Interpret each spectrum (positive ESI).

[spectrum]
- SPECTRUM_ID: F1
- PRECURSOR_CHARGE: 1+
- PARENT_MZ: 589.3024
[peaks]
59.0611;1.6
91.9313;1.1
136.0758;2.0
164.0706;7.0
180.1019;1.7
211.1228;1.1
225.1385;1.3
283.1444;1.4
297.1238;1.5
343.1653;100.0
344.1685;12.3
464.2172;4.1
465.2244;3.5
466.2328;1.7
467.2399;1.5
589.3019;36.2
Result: Tentatively C=CC1=C(C)C(CC2=NC(=Cc3[nH]c(CC4NC(=O)C(C)=C4CC)c(C)c3CCC(=O)O)C(CCC(=O)O)=C2C)NC1=O (C33H40N4O6, [M+H]+). This scan alone may not settle the call. Retention time: 105 s.
Chance of each structure for C33H40N4O6 [M+H]+: C=CC1=C(C)C(CC2=NC(=Cc3[nH]c(CC4NC(=O)C(C)=C4CC)c(C)c3CCC(=O)O)C(CCC(=O)O)=C2C)NC1=O 54%; other 46%
Assigned peaks: m/z 589.3019 C33H41N4O6+ (precursor); m/z 464.2172 C26H30N3O5+; m/z 164.0706 C9H10NO2+

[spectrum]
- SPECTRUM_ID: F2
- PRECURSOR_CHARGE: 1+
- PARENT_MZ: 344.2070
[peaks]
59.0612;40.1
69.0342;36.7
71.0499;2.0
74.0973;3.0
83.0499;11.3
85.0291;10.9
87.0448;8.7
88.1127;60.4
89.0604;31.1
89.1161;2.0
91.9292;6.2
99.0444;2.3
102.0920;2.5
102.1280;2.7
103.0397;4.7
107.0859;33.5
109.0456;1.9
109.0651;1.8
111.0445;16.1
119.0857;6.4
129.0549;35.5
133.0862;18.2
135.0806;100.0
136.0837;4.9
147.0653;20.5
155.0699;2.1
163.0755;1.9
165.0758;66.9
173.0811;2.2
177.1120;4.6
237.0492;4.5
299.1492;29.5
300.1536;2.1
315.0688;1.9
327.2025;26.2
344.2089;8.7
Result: Candidate ion formulas, none certain: C17H30NO6+ (score 0.61, explains 89%). Under C17H30NO6+: fragments: 299.1492 C15H23O6+, 177.1120 C8H17O4+, 165.0758 C6H13O5+, 147.0653 C6H11O4+, 135.0806 C9H11O+, 133.0862 C6H13O3+, 129.0549 C6H9O3+, 119.0857 C9H11+, 111.0445 C6H7O2+, 107.0859 C8H11+, 103.0397 C4H7O3+, 89.0604 C4H9O2+, 87.0448 C4H7O2+, 85.0291 C4H5O2+, 83.0499 C5H7O+, 69.0342 C4H5O+. Precursor loses C2H7N to 299.1492. Retention time: 105 s.

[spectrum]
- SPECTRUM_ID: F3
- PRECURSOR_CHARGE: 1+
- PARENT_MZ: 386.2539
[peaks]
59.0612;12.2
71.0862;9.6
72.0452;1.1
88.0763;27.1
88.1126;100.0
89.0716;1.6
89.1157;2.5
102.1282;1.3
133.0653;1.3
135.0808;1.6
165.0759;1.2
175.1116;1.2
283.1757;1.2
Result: By mass alone: 88.1126 C5H14N+, 88.0763 C4H10NO+, 71.0862 C5H11+, 59.0612 C2H7N2+. Retention time: 106 s.

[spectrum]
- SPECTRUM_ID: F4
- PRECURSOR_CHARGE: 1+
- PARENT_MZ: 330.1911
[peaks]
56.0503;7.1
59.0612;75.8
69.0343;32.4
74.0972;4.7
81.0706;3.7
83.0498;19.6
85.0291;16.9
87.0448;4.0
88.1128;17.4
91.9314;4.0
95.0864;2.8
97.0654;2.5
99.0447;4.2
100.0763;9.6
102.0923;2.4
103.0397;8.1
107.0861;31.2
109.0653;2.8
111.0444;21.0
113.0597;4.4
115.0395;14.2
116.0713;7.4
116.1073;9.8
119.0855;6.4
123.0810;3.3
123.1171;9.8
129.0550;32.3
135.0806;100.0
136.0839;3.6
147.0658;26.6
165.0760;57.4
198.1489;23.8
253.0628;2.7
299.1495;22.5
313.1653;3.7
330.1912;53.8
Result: Ion formula probably C16H28NO6+. Retention time: 107 s.
Assigned peaks: m/z 330.1912 C16H28NO6+ (precursor); m/z 299.1495 C15H23O6+ (loss of CH5N); m/z 198.1489 C11H20NO2+; m/z 165.0760 C6H13O5+; m/z 147.0658 C6H11O4+; m/z 135.0806 C9H11O+; m/z 129.0550 C6H9O3+; m/z 123.1171 C9H15+; m/z 119.0855 C9H11+; m/z 116.1073 C6H14NO+; m/z 116.0713 C5H10NO2+; m/z 115.0395 C5H7O3+; m/z 113.0597 C6H9O2+; m/z 111.0444 C6H7O2+; m/z 107.0861 C8H11+; m/z 103.0397 C4H7O3+; m/z 100.0763 C5H10NO+; m/z 99.0447 C5H7O2+; m/z 88.1128 C5H14N+; m/z 87.0448 C4H7O2+; m/z 85.0291 C4H5O2+; m/z 83.0498 C5H7O+; m/z 74.0972 C4H12N+; m/z 69.0343 C4H5O+; m/z 56.0503 C3H6N+

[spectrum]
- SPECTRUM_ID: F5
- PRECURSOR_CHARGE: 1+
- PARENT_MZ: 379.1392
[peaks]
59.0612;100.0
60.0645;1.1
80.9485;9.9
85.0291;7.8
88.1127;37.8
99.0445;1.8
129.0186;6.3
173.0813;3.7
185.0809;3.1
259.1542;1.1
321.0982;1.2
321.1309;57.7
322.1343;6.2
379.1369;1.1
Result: By mass alone: 88.1127 C5H14N+, 85.0291 C4H5O2+, 59.0612 C2H7N2+. Retention time: 107 s.

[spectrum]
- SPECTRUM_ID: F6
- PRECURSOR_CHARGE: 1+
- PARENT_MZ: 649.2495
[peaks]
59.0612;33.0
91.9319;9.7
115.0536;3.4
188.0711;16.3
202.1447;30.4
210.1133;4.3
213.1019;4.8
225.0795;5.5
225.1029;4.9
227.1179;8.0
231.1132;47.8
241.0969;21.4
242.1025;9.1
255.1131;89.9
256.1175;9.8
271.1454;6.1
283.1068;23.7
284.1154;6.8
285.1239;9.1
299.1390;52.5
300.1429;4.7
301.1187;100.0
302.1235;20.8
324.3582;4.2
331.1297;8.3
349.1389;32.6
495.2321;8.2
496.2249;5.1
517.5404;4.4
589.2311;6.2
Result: Ion formula probably C33H37N4O10+. Retention time: 108 s.
Assigned peaks: m/z 589.2311 C31H33N4O8+ (loss of C2H4O2); m/z 496.2249 C30H30N3O4+; m/z 331.1297 C17H19N2O5+; m/z 301.1187 C16H17N2O4+; m/z 285.1239 C16H17N2O3+; m/z 284.1154 C13H18NO6+; m/z 271.1454 C16H19N2O2+; m/z 255.1131 C15H15N2O2+; m/z 241.0969 C14H13N2O2+; m/z 231.1132 C13H15N2O2+; m/z 227.1179 C14H15N2O+; m/z 225.1029 C14H13N2O+; m/z 213.1019 C13H13N2O+; m/z 210.1133 C11H16NO3+; m/z 202.1447 C10H20NO3+; m/z 188.0711 C11H10NO2+; m/z 59.0612 C2H7N2+

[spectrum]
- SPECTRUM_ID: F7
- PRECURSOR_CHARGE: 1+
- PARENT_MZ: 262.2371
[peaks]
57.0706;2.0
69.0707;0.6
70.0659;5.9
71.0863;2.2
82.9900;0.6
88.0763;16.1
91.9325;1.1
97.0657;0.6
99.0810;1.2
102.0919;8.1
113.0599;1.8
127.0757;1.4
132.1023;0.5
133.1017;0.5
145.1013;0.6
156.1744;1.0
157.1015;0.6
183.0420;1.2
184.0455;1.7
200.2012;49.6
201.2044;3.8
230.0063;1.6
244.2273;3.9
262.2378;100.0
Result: Likely 2-[2-(2-hydroxyethoxy)ethyl-octylamino]ethanol, CCCCCCCCN(CCO)CCOCCO (C14H31NO3, [M+H]+). Retention time: 108 s.
Chance of each structure for C14H31NO3 [M+H]+: 2-[2-(2-hydroxyethoxy)ethyl-octylamino]ethanol, CCCCCCCCN(CCO)CCOCCO 70%; other 30%
Assigned peaks: m/z 262.2378 C14H32NO3+ (precursor); m/z 244.2273 C14H30NO2+ (loss of H2O); m/z 200.2012 C12H26NO+ (piece *CCN(CCO)CCCCCCCC); m/z 102.0919 C5H12NO+; m/z 88.0763 C4H10NO+; m/z 71.0863 C5H11+ (piece *CCCCC); m/z 70.0659 C4H8N+; m/z 57.0706 C4H9+ (piece *CCCC)

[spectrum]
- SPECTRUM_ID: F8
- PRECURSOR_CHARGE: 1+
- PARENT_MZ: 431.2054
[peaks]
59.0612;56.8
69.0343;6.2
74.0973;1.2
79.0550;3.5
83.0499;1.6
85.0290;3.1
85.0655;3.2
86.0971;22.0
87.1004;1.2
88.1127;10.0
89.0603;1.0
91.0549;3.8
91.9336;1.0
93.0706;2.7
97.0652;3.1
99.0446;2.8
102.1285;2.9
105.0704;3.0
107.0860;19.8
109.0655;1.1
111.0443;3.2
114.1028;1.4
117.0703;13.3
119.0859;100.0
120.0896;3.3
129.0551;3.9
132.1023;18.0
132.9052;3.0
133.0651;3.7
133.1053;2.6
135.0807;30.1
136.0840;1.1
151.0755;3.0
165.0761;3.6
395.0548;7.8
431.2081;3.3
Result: By mass alone: 119.0859 C9H11+, 117.0703 C9H9+, 107.0860 C8H11+, 88.1127 C5H14N+, 86.0971 C5H12N+, 59.0612 C2H7N2+. Retention time: 108 s.

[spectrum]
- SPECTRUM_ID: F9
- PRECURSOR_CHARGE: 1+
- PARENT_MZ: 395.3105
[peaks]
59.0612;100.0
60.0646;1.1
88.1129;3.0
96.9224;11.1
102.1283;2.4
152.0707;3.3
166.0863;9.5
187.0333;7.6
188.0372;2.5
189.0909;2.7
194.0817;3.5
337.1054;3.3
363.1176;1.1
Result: Ion formula probably C19H43N2O6+. This ion alone may not settle the call. Retention time: 108 s.
Assigned peaks: m/z 166.0863 C9H12NO2+; m/z 59.0612 C2H7N2+

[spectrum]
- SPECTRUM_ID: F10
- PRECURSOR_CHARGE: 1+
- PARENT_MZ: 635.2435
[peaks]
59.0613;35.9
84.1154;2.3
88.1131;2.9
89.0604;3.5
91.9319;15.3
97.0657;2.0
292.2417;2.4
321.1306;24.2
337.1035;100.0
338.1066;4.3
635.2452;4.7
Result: Ion formula probably C34H36N4NaO7+. This ion alone may not settle the call. Retention time: 108 s.
Assigned peaks: m/z 635.2452 C34H36N4NaO7+ (precursor); m/z 59.0613 C2H7N2+

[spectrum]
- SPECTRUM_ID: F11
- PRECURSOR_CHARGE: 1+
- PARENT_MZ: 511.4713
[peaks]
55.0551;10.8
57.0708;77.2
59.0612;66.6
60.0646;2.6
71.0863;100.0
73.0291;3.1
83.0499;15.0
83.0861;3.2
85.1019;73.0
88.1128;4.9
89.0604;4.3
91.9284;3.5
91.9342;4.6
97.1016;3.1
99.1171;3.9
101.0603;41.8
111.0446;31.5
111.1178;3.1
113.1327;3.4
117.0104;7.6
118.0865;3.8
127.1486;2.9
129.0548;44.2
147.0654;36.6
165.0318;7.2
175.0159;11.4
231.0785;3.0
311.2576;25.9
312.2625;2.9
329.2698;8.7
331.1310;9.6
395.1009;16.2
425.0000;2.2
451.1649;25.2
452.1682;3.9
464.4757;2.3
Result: Ion formula probably C32H63O4+. Retention time: 109 s.
Assigned peaks: m/z 329.2698 C19H37O4+; m/z 311.2576 C19H35O3+; m/z 147.0654 C6H11O4+; m/z 129.0548 C6H9O3+; m/z 111.0446 C6H7O2+; m/z 101.0603 C5H9O2+; m/z 85.1019 C6H13+; m/z 83.0499 C5H7O+; m/z 71.0863 C5H11+; m/z 57.0708 C4H9+; m/z 55.0551 C4H7+

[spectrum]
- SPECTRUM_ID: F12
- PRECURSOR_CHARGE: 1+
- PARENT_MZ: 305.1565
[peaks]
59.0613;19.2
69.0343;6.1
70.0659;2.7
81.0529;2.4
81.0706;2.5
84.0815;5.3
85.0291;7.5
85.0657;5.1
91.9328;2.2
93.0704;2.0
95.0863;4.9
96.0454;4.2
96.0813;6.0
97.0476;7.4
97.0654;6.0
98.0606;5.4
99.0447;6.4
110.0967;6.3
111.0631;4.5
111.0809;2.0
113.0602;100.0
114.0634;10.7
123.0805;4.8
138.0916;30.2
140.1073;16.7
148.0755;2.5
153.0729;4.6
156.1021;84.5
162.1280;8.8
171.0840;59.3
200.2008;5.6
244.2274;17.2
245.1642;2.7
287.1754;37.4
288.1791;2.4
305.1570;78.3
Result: Composition C12H26NaO7+; not identified further. This ion alone may not settle the call. Retention time: 109 s.

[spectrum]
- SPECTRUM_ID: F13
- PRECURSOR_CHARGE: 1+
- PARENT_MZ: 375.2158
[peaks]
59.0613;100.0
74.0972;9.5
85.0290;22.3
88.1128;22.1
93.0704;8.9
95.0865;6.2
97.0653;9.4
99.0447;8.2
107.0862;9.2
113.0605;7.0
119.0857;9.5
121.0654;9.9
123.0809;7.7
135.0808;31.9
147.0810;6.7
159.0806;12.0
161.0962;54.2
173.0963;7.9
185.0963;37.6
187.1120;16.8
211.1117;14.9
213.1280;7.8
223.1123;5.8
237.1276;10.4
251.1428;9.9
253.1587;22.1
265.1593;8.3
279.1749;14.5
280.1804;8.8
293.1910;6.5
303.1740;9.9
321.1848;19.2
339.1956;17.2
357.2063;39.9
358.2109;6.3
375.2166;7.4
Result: Composition C22H31O5+; not identified further. Retention time: 109 s.
Assigned peaks: m/z 375.2166 C22H31O5+ (precursor); m/z 357.2063 C22H29O4+ (loss of H2O); m/z 339.1956 C22H27O3+ (loss of 2 H2O); m/z 321.1848 C22H25O2+ (loss of 3 H2O); m/z 303.1740 C22H23O+ (loss of H8O4); m/z 293.1910 C21H25O+ (loss of CH6O4); m/z 279.1749 C20H23O+ (loss of C2H8O4); m/z 265.1593 C19H21O+; m/z 253.1587 C18H21O+; m/z 213.1280 C15H17O+; m/z 211.1117 C15H15O+; m/z 187.1120 C13H15O+; m/z 185.0963 C13H13O+; m/z 173.0963 C12H13O+; m/z 161.0962 C11H13O+; m/z 159.0806 C11H11O+; m/z 147.0810 C10H11O+; m/z 135.0808 C9H11O+; m/z 123.0809 C8H11O+; m/z 121.0654 C8H9O+; m/z 119.0857 C9H11+; m/z 113.0605 C6H9O2+; m/z 107.0862 C8H11+; m/z 99.0447 C5H7O2+; m/z 97.0653 C6H9O+; m/z 95.0865 C7H11+; m/z 93.0704 C7H9+; m/z 85.0290 C4H5O2+

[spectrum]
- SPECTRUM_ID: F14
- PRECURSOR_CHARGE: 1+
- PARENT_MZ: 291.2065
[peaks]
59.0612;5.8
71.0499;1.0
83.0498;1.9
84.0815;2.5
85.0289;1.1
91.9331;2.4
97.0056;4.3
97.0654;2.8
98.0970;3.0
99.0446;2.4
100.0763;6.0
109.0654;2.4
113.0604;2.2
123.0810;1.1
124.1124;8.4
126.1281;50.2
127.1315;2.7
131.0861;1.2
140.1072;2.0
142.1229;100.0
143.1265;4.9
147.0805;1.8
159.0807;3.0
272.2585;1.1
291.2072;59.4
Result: Ion C17H27N2O2+, likely [M+H]+ of C17H26N2O2; structure open. Retention time: 110 s.
Chance of each structure for C17H26N2O2 [M+H]+: 3-Hydroxy Ropivacaine, CCCN1CCCCC1C(=O)Nc1c(C)ccc(O)c1C 9%; CCC[N+]1([O-])CCCCC1C(=O)Nc1c(C)cccc1C (in silico) 4%; other 87%
Assigned peaks: m/z 291.2072 C17H27N2O2+ (precursor); m/z 142.1229 C8H16NO+; m/z 126.1281 C8H16N+; m/z 124.1124 C8H14N+; m/z 100.0763 C5H10NO+; m/z 59.0612 C2H7N2+

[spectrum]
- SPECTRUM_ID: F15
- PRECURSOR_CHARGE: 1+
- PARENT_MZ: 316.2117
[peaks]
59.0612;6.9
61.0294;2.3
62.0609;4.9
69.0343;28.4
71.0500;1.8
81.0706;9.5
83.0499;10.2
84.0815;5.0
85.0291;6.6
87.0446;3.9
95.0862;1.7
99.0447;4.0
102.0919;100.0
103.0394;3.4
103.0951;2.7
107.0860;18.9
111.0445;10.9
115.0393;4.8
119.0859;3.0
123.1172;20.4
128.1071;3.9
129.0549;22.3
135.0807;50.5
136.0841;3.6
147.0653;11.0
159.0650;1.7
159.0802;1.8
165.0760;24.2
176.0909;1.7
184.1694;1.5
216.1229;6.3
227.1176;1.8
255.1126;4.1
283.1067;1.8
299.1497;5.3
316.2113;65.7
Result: Ion formula probably C16H30NO5+. Retention time: 110 s.
Chance of each structure for C16H29NO5 [M+H]+: COC(=O)CCC(=O)OCCN1C(C)(C)CC(O)CC1(C)C 26%; other 74%
Assigned peaks: m/z 316.2113 C16H30NO5+ (precursor); m/z 216.1229 C10H18NO4+; m/z 165.0760 C6H13O5+; m/z 147.0653 C6H11O4+; m/z 135.0807 C9H11O+; m/z 129.0549 C6H9O3+; m/z 123.1172 C9H15+; m/z 115.0393 C5H7O3+; m/z 111.0445 C6H7O2+; m/z 107.0860 C8H11+; m/z 102.0919 C5H12NO+; m/z 85.0291 C4H5O2+; m/z 84.0815 C5H10N+; m/z 83.0499 C5H7O+; m/z 81.0706 C6H9+; m/z 69.0343 C4H5O+; m/z 62.0609 C2H8NO+

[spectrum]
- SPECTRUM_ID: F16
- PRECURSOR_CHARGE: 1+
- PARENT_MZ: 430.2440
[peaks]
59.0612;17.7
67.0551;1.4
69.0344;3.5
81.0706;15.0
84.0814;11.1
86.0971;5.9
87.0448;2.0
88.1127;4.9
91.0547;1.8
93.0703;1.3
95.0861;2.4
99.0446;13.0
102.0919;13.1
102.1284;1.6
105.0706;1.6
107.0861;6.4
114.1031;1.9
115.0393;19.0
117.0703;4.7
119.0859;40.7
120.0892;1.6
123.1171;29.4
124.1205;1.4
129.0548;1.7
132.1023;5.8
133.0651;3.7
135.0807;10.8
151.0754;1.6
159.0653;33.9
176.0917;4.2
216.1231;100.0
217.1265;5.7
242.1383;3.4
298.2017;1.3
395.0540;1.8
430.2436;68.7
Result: Likely COC(=O)CCC(=O)OCCN1C(C)(C)CC(OC(=O)CCC(=O)OC)CC1(C)C (C21H35NO8, [M+H]+). Retention time: 111 s.
Chance of each structure for C21H35NO8 [M+H]+: COC(=O)CCC(=O)OCCN1C(C)(C)CC(OC(=O)CCC(=O)OC)CC1(C)C 75%; other 25%
Assigned peaks: m/z 430.2436 C21H36NO8+ (precursor); m/z 216.1231 C10H18NO4+; m/z 176.0917 C7H14NO4+; m/z 159.0653 C7H11O4+ (piece *CCOC(=O)CCC(=O)OC); m/z 135.0807 C9H11O+; m/z 132.1023 C6H14NO2+; m/z 123.1171 C9H15+; m/z 119.0859 C9H11+; m/z 117.0703 C9H9+; m/z 115.0393 C5H7O3+ (piece *C(=O)CCC(=O)OC); m/z 107.0861 C8H11+; m/z 102.0919 C5H12NO+; m/z 99.0446 C5H7O2+; m/z 88.1127 C5H14N+; m/z 86.0971 C5H12N+; m/z 84.0814 C5H10N+ tetrahydropyridinium (piperidine type); m/z 81.0706 C6H9+

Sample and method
Organism or sample type: Homo sapiens
Instrument: Q-Exactive
Preparation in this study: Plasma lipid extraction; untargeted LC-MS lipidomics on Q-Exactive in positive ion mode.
Material: plasma
Method: positive mode LC-MS, Q-Exactive
Clinical group: early-stage lung cancer
Data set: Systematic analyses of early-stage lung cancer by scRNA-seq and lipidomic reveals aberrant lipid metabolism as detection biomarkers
